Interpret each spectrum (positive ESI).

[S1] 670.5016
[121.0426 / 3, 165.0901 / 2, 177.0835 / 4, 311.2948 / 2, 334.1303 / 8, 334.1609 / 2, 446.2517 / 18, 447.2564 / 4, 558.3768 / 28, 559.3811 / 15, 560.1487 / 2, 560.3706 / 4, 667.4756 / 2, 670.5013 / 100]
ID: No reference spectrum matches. Candidate ion formulas, none certain: C34H73NO9P+, score 0.27. tR 716 s.

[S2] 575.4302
[239.0514 / 1, 333.1665 / 1 (C17H26NaO5+), 351.1798 / 5 (C17H28NaO6+), 352.1865 / 1, 463.3044 / 14 (C25H44NaO6+), 464.3087 / 5, 465.3095 / 1, 556.5072 / 1, 573.4288 / 1, 575.4323 / 100]
ID: Likely formula C33H60O6 ([M+Na]+, ion C33H60NaO6+). Confidence 0.77. tR 721 s.
Possible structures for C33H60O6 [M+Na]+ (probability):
tris(2-ethylhexyl) cyclohexane-1,2,4-tricarboxylate, CCCCC(CC)COC(=O)C1CCC(C(=O)OCC(CC)CCCC)C(C(=O)OCC(CC)CCCC)C1 0.30
tris(2-ethylhexyl) cyclohexane-1,3,5-tricarboxylate, CCCCC(CC)COC(=O)C1CC(C(=O)OCC(CC)CCCC)CC(C(=O)OCC(CC)CCCC)C1 0.10
tris(2-ethylhexyl) cyclohexane-1,2,3-tricarboxylate, CCCCC(CC)COC(=O)C1CCCC(C(=O)OCC(CC)CCCC)C1C(=O)OCC(CC)CCCC 0.04
tris(6-methylheptyl) cyclohexane-1,2,4-tricarboxylate, CC(C)CCCCCOC(=O)C1CCC(C(=O)OCCCCCC(C)C)C(C(=O)OCCCCCC(C)C)C1 0.03
something else 0.53

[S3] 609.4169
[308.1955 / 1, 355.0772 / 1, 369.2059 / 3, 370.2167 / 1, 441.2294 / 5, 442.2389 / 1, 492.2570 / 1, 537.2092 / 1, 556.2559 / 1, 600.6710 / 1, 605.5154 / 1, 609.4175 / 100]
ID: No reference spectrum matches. Candidate ion formulas, none certain: C38H57O6+, score 0.14. tR 738 s.

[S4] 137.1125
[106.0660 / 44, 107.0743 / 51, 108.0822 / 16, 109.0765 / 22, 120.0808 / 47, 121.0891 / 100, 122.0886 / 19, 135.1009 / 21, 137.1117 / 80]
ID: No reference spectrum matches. No confident formula. tR 848 s.

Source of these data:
Sample origin: Tunicata
MS platform: Bruker Maxis qTOF
Preparation in this study: Tunicate extracts analysed on a Bruker Maxis qTOF mass spectrometer.
Method: Bruker Maxis qTOF
Setting: South Africa marine collection
Material: tunicate extract
Study: South African Tunicate Collection
MassIVE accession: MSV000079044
